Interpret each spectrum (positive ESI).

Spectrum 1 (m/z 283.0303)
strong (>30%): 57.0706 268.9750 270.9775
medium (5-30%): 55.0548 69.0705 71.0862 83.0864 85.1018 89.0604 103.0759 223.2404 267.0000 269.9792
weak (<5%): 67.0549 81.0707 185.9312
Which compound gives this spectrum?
Likely inorganic or metal-containing ion. This scan alone may not settle the call. RT 15.9 min.

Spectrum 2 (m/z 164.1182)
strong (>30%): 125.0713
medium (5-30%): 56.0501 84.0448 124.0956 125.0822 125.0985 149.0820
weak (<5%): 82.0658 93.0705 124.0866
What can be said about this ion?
Best ion formula, uncertain: C9H14N3+. This scan alone may not settle the call. Some main peaks are unassigned, so the spectrum may be mixed. RT 15.9 min.

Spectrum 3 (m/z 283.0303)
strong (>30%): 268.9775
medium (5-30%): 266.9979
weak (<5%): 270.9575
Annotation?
Likely inorganic or metal-containing ion. RT 15.9 min.

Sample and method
Instrument: Q Exactive HF
Preparation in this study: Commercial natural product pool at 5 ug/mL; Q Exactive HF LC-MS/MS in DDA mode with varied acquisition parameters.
Sample metadata: method: DDA, isotope exclusion off; dose: 5 ug/mL; material: commercial natural products pool
Study: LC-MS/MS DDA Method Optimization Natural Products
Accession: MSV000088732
